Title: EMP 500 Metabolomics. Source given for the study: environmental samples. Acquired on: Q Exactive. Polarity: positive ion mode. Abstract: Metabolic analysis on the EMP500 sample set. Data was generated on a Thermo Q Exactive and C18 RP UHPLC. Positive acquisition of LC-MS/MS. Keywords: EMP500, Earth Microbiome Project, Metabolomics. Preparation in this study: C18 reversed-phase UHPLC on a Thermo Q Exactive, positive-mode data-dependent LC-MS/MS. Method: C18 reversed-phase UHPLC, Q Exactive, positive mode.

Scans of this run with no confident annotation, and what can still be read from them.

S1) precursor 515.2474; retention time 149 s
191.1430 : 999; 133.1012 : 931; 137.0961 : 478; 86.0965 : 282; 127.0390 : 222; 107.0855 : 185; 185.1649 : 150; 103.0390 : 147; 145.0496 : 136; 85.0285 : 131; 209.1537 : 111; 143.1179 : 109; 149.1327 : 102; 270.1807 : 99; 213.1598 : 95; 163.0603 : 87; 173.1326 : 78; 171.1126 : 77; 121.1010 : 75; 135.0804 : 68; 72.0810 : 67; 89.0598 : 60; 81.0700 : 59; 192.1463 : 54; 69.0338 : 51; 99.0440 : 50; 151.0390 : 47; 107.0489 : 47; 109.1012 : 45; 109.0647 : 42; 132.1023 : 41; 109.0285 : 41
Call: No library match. No confident formula. Precursor loses C12H20O10 to 191.1430. Small ions: 173.1326 C13H17+, 149.1327 C11H17+, 133.1012 C10H13+, 121.1010 C9H13+, 107.0855 C8H11+, 103.0390 C4H7O3+, 89.0598 C4H9O2+, 86.0965 C5H12N+, 85.0285 C4H5O2+, 81.0700 C6H9+, 72.0810 C4H10N+, 69.0338 C4H5O+. Commonly read as 86.0965 (leucine or isoleucine immonium), though other structures fit.

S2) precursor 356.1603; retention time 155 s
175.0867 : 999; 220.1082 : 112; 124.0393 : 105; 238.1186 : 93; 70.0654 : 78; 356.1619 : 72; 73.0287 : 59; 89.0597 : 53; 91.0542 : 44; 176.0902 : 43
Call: Ion C19H22N3O4+, likely [M+H]+ of C19H21N3O4; structure open. (p = 0.88).
Assigned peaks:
356.1619 = C19H22N3O4+ (precursor)
238.1186 = C11H16N3O3+
220.1082 = C11H14N3O2+
175.0867 = C10H11N2O+
124.0393 = C6H6NO2+
91.0542 = C7H7+
73.0287 = C3H5O2+
70.0654 = C4H8N+

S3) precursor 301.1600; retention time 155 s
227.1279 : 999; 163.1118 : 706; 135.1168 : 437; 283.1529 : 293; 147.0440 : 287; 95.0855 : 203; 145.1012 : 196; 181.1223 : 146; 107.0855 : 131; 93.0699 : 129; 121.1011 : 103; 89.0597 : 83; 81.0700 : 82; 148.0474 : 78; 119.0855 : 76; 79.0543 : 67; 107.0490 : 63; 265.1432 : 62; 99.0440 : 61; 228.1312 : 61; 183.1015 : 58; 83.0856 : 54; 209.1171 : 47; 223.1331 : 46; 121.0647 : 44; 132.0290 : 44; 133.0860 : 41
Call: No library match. No confident formula. Small ions: 135.1168 C10H15+, 119.0855 C9H11+, 107.0855 C8H11+, 95.0855 C7H11+, 93.0699 C7H9+, 89.0597 C4H9O2+, 83.0856 C6H11+, 81.0700 C6H9+, 79.0543 C6H7+.

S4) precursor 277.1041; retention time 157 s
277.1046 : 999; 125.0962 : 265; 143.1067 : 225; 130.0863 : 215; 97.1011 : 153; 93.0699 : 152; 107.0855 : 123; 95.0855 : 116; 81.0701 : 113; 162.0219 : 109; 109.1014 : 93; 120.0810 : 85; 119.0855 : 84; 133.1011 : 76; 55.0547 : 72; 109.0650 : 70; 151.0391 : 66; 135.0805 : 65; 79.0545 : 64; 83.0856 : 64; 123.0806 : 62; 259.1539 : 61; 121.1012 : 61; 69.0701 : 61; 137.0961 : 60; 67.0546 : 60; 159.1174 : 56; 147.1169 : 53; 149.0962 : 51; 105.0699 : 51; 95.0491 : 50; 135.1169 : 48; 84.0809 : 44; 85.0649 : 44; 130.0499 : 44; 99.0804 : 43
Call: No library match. Tentative formulas, best first: C10H17N2O7+ (95% of fragment height). Small ions: 149.0962 C10H13O+, 147.1169 C11H15+, 135.1169 C10H15+, 133.1011 C10H13+, 130.0499 C5H8NO3+, 125.0962 C8H13O+, 123.0806 C8H11O+, 121.1012 C9H13+, 119.0855 C9H11+, 109.1014 C8H13+, 109.0650 C7H9O+, 107.0855 C8H11+, 105.0699 C8H9+, 97.1011 C7H13+, 95.0855 C7H11+, 93.0699 C7H9+, 85.0649 C5H9O+, 84.0809 C5H10N+, 83.0856 C6H11+, 81.0701 C6H9+, 79.0545 C6H7+, 69.0701 C5H9+, 67.0546 C5H7+, 55.0547 C4H7+. Commonly read as 84.0809 (lysine or pipecolate immonium), though other structures fit.

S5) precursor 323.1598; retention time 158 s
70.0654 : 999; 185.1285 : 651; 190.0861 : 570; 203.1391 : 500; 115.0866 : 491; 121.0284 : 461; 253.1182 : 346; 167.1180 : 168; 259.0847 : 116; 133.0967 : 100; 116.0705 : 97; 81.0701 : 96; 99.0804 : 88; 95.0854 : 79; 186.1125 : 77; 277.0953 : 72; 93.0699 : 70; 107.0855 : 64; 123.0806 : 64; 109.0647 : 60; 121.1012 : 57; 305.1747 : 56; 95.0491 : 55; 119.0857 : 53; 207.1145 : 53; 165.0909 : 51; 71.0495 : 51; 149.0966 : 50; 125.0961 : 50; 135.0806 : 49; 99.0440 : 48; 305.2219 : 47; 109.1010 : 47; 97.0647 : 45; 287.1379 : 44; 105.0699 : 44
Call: Ion C16H23N2O5+, likely [M+H]+ of C16H22N2O5; structure open. Likely class: Carboxylic acids and derivatives. (p = 0.86).
Assigned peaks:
287.1379 = C16H19N2O3+ (2 H2O lost)
259.0847 = C14H13NO4+•
253.1182 = C12H17N2O4+ (C4H6O lost)
203.1391 = C9H19N2O3+
190.0861 = C11H12NO2+
186.1125 = C9H16NO3+
185.1285 = C9H17N2O2+
167.1180 = C9H15N2O+
165.0909 = C10H13O2+
149.0966 = C10H13O+
135.0806 = C9H11O+
133.0967 = C5H13N2O2+
125.0961 = C8H13O+
123.0806 = C8H11O+
121.1012 = C9H13+
121.0284 = C7H5O2+
119.0857 = C9H11+
116.0705 = C5H10NO2+
115.0866 = C5H11N2O+
109.1010 = C8H13+
109.0647 = C7H9O+
107.0855 = C8H11+
105.0699 = C8H9+
99.0804 = C6H11O+
99.0440 = C5H7O2+
97.0647 = C6H9O+
95.0854 = C7H11+
95.0491 = C6H7O+
93.0699 = C7H9+
81.0701 = C6H9+
71.0495 = C4H7O+
70.0654 = C4H8N+

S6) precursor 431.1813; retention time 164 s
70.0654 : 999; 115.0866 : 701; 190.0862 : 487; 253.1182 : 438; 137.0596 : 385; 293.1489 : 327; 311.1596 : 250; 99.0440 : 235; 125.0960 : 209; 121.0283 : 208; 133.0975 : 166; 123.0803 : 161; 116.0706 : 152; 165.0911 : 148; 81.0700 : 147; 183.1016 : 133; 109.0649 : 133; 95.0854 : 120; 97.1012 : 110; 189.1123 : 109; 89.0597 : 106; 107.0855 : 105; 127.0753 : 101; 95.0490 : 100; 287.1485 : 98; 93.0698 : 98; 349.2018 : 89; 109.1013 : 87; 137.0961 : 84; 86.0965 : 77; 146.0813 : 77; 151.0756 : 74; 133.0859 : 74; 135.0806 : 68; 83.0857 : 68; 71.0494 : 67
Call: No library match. Tentative formulas, best first: C22H27N2O7+ (100% of fragment height). Small ions: 146.0813 C6H12NO3+, 135.0806 C9H11O+, 116.0706 C5H10NO2+, 115.0866 C5H11N2O+, 109.1013 C8H13+, 109.0649 C7H9O+, 107.0855 C8H11+, 97.1012 C7H13+, 95.0854 C7H11+, 93.0698 C7H9+, 89.0597 C4H9O2+, 86.0965 C5H12N+, 83.0857 C6H11+, 81.0700 C6H9+, 71.0494 C4H7O+, 70.0654 C4H8N+. Commonly read as 70.0654 (proline immonium), though other structures fit.

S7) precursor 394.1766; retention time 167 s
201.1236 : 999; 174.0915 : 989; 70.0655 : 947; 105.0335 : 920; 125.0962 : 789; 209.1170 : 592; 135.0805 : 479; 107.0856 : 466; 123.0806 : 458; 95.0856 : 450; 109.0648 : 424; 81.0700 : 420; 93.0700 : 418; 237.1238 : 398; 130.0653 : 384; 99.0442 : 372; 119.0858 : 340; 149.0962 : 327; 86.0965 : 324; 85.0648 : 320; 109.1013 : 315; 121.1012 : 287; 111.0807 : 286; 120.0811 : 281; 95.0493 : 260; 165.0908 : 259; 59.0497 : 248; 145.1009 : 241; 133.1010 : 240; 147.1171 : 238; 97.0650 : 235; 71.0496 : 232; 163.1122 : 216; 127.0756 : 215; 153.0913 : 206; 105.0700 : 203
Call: Ion C22H24N3O4+, likely [M+H]+ of C22H23N3O4; structure open. A better scan would help confirm this. (p = 0.89).
Ranked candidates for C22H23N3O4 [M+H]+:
O=C(Cc1c[nH]c2ccccc12)NC(CCCNC(=O)c1ccccc1)C(=O)O (in silico) 10%
O=C(Cc1c[nH]c2ccccc12)NCCCC(NC(=O)c1ccccc1)C(=O)O (in silico) 6%
other 84%
Assigned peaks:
237.1238 = C12H17N2O3+
209.1170 = C12H17O3+
201.1236 = C9H17N2O3+
174.0915 = C11H12NO+
165.0908 = C10H13O2+
163.1122 = C11H15O+
153.0913 = C9H13O2+
149.0962 = C10H13O+
147.1171 = C11H15+
145.1009 = C11H13+
135.0805 = C9H11O+
133.1010 = C10H13+
130.0653 = C9H8N+
127.0756 = C7H11O2+
125.0962 = C8H13O+
123.0806 = C8H11O+
121.1012 = C9H13+
120.0811 = C8H10N+
119.0858 = C9H11+
111.0807 = C7H11O+
109.1013 = C8H13+
109.0648 = C7H9O+
107.0856 = C8H11+
105.0700 = C8H9+
105.0335 = C7H5O+
99.0442 = C5H7O2+
97.0650 = C6H9O+
95.0856 = C7H11+
95.0493 = C6H7O+
93.0700 = C7H9+
86.0965 = C5H12N+
85.0648 = C5H9O+
81.0700 = C6H9+
71.0496 = C4H7O+
70.0655 = C4H8N+
59.0497 = C3H7O+

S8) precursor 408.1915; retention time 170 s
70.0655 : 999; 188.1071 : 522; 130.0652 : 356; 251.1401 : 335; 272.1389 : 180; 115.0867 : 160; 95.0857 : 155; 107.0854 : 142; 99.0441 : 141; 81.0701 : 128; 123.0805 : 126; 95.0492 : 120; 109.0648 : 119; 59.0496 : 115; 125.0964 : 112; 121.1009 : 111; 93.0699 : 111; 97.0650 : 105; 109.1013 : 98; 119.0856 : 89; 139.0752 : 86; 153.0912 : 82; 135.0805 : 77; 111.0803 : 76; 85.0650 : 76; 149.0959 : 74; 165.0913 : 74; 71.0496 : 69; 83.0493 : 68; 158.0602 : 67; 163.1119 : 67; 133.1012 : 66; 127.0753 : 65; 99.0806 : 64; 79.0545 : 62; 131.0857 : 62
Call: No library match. Tentative formulas, best first: C23H26N3O4+ (100% of fragment height). Top candidate: [M+H]+ of C23H25N3O4. Under C23H26N3O4+: main product ions: 272.1389 C15H18N3O2+, 251.1401 C13H19N2O3+, 188.1071 C12H14NO+, 165.0913 C10H13O2+, 163.1119 C11H15O+, 158.0602 C10H8NO+, 153.0912 C9H13O2+, 149.0959 C10H13O+, 139.0752 C8H11O2+, 135.0805 C9H11O+, 133.1012 C10H13+, 131.0857 C10H11+, 130.0652 C9H8N+, 127.0753 C7H11O2+, 125.0964 C8H13O+, 123.0805 C8H11O+, 121.1009 C9H13+, 119.0856 C9H11+, 115.0867 C5H11N2O+, 111.0803 C7H11O+, 109.1013 C8H13+, 109.0648 C7H9O+, 107.0854 C8H11+, 99.0806 C6H11O+, 99.0441 C5H7O2+, 97.0650 C6H9O+, 95.0857 C7H11+, 95.0492 C6H7O+, 93.0699 C7H9+, 85.0650 C5H9O+, 83.0493 C5H7O+, 81.0701 C6H9+, 79.0545 C6H7+, 71.0496 C4H7O+, 70.0655 C4H8N+, 59.0496 C3H7O+.

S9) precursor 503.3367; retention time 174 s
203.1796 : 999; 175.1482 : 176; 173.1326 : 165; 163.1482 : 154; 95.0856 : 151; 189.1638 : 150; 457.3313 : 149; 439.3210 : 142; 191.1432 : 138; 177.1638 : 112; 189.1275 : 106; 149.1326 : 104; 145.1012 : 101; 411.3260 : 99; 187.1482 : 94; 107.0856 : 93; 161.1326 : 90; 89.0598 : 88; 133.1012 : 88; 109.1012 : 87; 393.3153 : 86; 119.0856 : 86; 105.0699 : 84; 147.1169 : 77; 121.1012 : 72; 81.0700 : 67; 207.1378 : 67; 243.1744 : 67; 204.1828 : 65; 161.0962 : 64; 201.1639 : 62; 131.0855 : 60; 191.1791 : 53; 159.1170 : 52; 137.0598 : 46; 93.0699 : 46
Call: Likely Medicagenic acid, CC1(C)CCC2(C(=O)O)CCC3(C)C(=CCC4C5(C)CC(O)C(O)C(C)(C(=O)O)C5CCC43C)C2C1 or a close isomer (C30H46O6, [M+H]+). Likely class: Prenol lipids. (p = 0.84).
Ranked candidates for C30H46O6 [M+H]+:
Medicagenic acid, CC1(C)CCC2(C(=O)O)CCC3(C)C(=CCC4C5(C)CC(O)C(O)C(C)(C(=O)O)C5CCC43C)C2C1 35%
other 65%
Assigned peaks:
457.3313 = C29H45O4+ (CH2O2 lost)
439.3210 = C29H43O3+ (CH2O2 + H2O lost)
411.3260 = C28H43O2+ (C2H4O4 lost)
393.3153 = C28H41O+
243.1744 = C17H23O+
207.1378 = C13H19O2+
203.1796 = C15H23+
201.1639 = C15H21+
191.1791 = C14H23+
191.1432 = C13H19O+
189.1638 = C14H21+
189.1275 = C13H17O+
187.1482 = C14H19+
177.1638 = C13H21+
175.1482 = C13H19+
173.1326 = C13H17+
163.1482 = C12H19+
161.1326 = C12H17+
161.0962 = C11H13O+
159.1170 = C12H15+
149.1326 = C11H17+
147.1169 = C11H15+
145.1012 = C11H13+
137.0598 = C8H9O2+
133.1012 = C10H13+
131.0855 = C10H11+
121.1012 = C9H13+
119.0856 = C9H11+
109.1012 = C8H13+
107.0856 = C8H11+
105.0699 = C8H9+
95.0856 = C7H11+
93.0699 = C7H9+
81.0700 = C6H9+

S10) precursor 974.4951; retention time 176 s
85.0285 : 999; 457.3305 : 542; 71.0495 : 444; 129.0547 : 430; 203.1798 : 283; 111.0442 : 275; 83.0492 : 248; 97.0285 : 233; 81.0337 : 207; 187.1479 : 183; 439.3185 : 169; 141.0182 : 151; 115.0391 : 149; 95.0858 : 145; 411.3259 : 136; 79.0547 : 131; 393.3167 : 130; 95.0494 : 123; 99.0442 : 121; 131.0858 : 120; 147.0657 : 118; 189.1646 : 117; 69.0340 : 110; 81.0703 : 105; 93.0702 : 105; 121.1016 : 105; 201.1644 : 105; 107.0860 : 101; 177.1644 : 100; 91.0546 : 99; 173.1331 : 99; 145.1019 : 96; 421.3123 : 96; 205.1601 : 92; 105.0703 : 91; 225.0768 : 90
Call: Tentatively CC1OC(OC2C(OC(=O)C34CCC(C)(C)CC3C3=CCC5C6(C)CC(O)C(OC7OC(C(=O)O)C(O)C(O)C7O)C(C)(C(=O)O)C6CCC5(C)C3(C)CC4)OCC(O)C2O)C(O)C(O)C1O or a related isomer (C47H72O20, [M+NH4]+). Likely class: Prenol lipids. (p = 0.52).
Ranked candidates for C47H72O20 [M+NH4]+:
CC1OC(OC2C(OC(=O)C34CCC(C)(C)CC3C3=CCC5C6(C)CC(O)C(OC7OC(C(=O)O)C(O)C(O)C7O)C(C)(C(=O)O)C6CCC5(C)C3(C)CC4)OCC(O)C2O)C(O)C(O)C1O 39%
other 61%
Assigned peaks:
457.3305 = C29H45O4+
439.3185 = C29H43O3+
421.3123 = C29H41O2+
411.3259 = C28H43O2+
393.3167 = C28H41O+
225.0768 = C11H13O5+
203.1798 = C15H23+
201.1644 = C15H21+
189.1646 = C14H21+
187.1479 = C14H19+
177.1644 = C13H21+
173.1331 = C13H17+
147.0657 = C6H11O4+
145.1019 = C11H13+
141.0182 = C6H5O4+
131.0858 = C10H11+
129.0547 = C6H9O3+
121.1016 = C9H13+
115.0391 = C5H7O3+
111.0442 = C6H7O2+
107.0860 = C8H11+
105.0703 = C8H9+
99.0442 = C5H7O2+
97.0285 = C5H5O2+
95.0858 = C7H11+
95.0494 = C6H7O+
93.0702 = C7H9+
91.0546 = C7H7+
85.0285 = C4H5O2+
83.0492 = C5H7O+
81.0703 = C6H9+
81.0337 = C5H5O+
79.0547 = C6H7+
71.0495 = C4H7O+
69.0340 = C4H5O+

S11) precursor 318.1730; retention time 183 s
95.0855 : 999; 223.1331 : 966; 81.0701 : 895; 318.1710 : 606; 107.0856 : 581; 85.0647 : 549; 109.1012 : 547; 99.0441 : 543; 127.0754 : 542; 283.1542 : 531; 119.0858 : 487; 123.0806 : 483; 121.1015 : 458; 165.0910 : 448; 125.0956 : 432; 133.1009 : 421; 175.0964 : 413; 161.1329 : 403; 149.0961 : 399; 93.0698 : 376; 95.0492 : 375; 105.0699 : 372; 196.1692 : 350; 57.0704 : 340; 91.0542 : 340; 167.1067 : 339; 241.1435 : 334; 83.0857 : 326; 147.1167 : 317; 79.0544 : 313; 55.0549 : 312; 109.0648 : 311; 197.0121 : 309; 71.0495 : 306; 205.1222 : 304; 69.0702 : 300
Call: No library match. Tentative formulas, best first: C15H28NO4S+ (95% of fragment height). Top candidate: [M+H]+ of C15H27NO4S. Under C15H28NO4S+: fragment formulas: 241.1435 C13H21O4+, 223.1331 C13H19O3+, 205.1222 C13H17O2+, 196.1692 C12H22NO+, 175.0964 C8H15O4+, 167.1067 C10H15O2+, 165.0910 C10H13O2+, 161.1329 C12H17+, 149.0961 C10H13O+, 147.1167 C11H15+, 133.1009 C10H13+, 127.0754 C7H11O2+, 125.0956 C8H13O+, 123.0806 C8H11O+, 121.1015 C9H13+, 119.0858 C9H11+, 109.1012 C8H13+, 109.0648 C7H9O+, 107.0856 C8H11+, 105.0699 C8H9+, 99.0441 C5H7O2+, 95.0855 C7H11+, 95.0492 C6H7O+, 93.0698 C7H9+, 91.0542 C7H7+, 85.0647 C5H9O+, 83.0857 C6H11+, 81.0701 C6H9+, 79.0544 C6H7+, 71.0495 C4H7O+, 69.0702 C5H9+, 57.0704 C4H9+, 55.0549 C4H7+.

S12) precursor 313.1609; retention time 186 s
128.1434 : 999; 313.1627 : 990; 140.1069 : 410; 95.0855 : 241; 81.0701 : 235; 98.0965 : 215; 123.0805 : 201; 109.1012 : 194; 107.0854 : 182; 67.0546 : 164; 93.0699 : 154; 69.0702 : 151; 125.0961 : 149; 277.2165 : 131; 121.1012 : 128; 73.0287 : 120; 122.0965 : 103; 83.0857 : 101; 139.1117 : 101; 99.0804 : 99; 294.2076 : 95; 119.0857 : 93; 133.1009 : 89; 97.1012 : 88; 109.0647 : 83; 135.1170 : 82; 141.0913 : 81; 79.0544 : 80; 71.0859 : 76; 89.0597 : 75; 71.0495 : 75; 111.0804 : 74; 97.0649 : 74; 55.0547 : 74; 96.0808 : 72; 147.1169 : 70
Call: Ion C14H26NaO6+, likely [M+Na]+ of C14H26O6; structure open. This ion alone may not settle the call. (p = 0.91).
Assigned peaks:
313.1627 = C14H26NaO6+ (precursor)
147.1169 = C11H15+
141.0913 = C8H13O2+
139.1117 = C9H15O+
135.1170 = C10H15+
133.1009 = C10H13+
125.0961 = C8H13O+
123.0805 = C8H11O+
121.1012 = C9H13+
119.0857 = C9H11+
111.0804 = C7H11O+
109.1012 = C8H13+
109.0647 = C7H9O+
107.0854 = C8H11+
99.0804 = C6H11O+
97.1012 = C7H13+
97.0649 = C6H9O+
95.0855 = C7H11+
93.0699 = C7H9+
89.0597 = C4H9O2+
83.0857 = C6H11+
81.0701 = C6H9+
79.0544 = C6H7+
73.0287 = C3H5O2+
71.0859 = C5H11+
71.0495 = C4H7O+
69.0702 = C5H9+
67.0546 = C5H7+
55.0547 = C4H7+

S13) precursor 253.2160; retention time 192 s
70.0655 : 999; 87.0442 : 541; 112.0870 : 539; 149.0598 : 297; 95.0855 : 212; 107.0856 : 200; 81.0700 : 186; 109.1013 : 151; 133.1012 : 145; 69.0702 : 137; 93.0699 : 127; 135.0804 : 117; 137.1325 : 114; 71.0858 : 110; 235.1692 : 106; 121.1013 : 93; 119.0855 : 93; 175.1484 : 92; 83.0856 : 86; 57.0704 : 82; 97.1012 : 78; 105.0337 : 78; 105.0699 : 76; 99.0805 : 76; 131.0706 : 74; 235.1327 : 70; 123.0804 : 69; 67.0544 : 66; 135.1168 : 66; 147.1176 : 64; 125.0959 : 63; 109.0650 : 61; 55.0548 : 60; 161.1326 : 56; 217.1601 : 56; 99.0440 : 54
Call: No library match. No confident formula. Small ions: 137.1325 C10H17+, 135.1168 C10H15+, 121.1013 C9H13+, 109.1013 C8H13+, 109.0650 C7H9O+, 107.0856 C8H11+, 99.0805 C6H11O+, 97.1012 C7H13+, 95.0855 C7H11+, 93.0699 C7H9+, 87.0442 C4H7O2+, 83.0856 C6H11+, 81.0700 C6H9+, 71.0858 C5H11+, 69.0702 C5H9+, 67.0544 C5H7+, 57.0704 C4H9+, 55.0548 C4H7+.

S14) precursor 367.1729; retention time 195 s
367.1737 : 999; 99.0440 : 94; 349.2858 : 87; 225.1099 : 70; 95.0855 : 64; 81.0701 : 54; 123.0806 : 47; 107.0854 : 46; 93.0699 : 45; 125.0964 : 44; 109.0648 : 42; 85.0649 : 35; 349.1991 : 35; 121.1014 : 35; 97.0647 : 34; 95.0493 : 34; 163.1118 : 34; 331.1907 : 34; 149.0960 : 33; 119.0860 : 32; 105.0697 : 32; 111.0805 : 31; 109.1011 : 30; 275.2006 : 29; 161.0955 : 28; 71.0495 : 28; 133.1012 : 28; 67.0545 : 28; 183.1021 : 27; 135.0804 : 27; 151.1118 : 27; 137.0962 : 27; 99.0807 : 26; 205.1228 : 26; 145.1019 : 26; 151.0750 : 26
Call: Best ion formula, uncertain: C19H27O7+. This ion alone may not settle the call. (p = 0.59).
Assigned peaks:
367.1737 = C19H27O7+ (precursor)
205.1228 = C13H17O2+
183.1021 = C10H15O3+
163.1118 = C11H15O+
161.0955 = C11H13O+
151.1118 = C10H15O+
151.0750 = C9H11O2+
149.0960 = C10H13O+
145.1019 = C11H13+
137.0962 = C9H13O+
135.0804 = C9H11O+
133.1012 = C10H13+
125.0964 = C8H13O+
123.0806 = C8H11O+
121.1014 = C9H13+
119.0860 = C9H11+
111.0805 = C7H11O+
109.1011 = C8H13+
109.0648 = C7H9O+
107.0854 = C8H11+
105.0697 = C8H9+
99.0807 = C6H11O+
99.0440 = C5H7O2+
97.0647 = C6H9O+
95.0855 = C7H11+
95.0493 = C6H7O+
93.0699 = C7H9+
85.0649 = C5H9O+
81.0701 = C6H9+
71.0495 = C4H7O+
67.0545 = C5H7+

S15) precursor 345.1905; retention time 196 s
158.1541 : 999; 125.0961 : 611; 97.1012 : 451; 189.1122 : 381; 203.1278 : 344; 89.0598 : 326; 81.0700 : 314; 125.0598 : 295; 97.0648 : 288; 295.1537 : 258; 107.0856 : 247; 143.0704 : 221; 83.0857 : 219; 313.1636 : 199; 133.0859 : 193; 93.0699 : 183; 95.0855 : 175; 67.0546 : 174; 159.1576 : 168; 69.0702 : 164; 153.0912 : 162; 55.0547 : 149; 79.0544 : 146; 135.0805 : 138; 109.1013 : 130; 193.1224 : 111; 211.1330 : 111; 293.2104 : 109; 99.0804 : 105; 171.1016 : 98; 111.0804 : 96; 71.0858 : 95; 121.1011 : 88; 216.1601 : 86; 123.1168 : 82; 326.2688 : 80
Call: Best ion formula, uncertain: C17H29O7+. This ion alone may not settle the call. (p = 0.62).
Assigned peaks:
313.1636 = C16H25O6+ (CH4O lost)
295.1537 = C16H23O5+ (CH6O2 lost)
211.1330 = C12H19O3+
203.1278 = C10H19O4+
193.1224 = C12H17O2+
189.1122 = C9H17O4+
171.1016 = C9H15O3+
153.0912 = C9H13O2+
143.0704 = C7H11O3+
135.0805 = C9H11O+
133.0859 = C6H13O3+
125.0961 = C8H13O+
125.0598 = C7H9O2+
123.1168 = C9H15+
121.1011 = C9H13+
111.0804 = C7H11O+
109.1013 = C8H13+
107.0856 = C8H11+
99.0804 = C6H11O+
97.1012 = C7H13+
97.0648 = C6H9O+
95.0855 = C7H11+
93.0699 = C7H9+
89.0598 = C4H9O2+
83.0857 = C6H11+
81.0700 = C6H9+
79.0544 = C6H7+
71.0858 = C5H11+
69.0702 = C5H9+
67.0546 = C5H7+
55.0547 = C4H7+

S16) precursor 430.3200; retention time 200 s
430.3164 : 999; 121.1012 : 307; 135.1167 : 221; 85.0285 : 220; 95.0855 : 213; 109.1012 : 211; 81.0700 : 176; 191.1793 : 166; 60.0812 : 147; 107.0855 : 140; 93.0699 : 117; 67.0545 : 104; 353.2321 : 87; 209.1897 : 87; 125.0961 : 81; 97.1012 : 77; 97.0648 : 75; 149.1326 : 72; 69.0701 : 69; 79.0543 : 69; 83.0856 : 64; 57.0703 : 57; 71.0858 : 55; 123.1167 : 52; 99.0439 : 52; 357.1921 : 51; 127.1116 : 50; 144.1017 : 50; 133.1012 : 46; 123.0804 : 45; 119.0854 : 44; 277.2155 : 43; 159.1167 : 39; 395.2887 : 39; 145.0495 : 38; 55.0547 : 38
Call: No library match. No confident formula. Small ions: 159.1167 C12H15+, 149.1326 C11H17+, 135.1167 C10H15+, 133.1012 C10H13+, 123.1167 C9H15+, 121.1012 C9H13+, 119.0854 C9H11+, 109.1012 C8H13+, 107.0855 C8H11+, 97.1012 C7H13+, 95.0855 C7H11+, 93.0699 C7H9+, 85.0285 C4H5O2+, 83.0856 C6H11+, 81.0700 C6H9+, 79.0543 C6H7+, 71.0858 C5H11+, 69.0701 C5H9+, 67.0545 C5H7+, 60.0812 C3H10N+, 57.0703 C4H9+, 55.0547 C4H7+. Commonly read as 85.0285 (the acylcarnitine marker), though other structures fit.
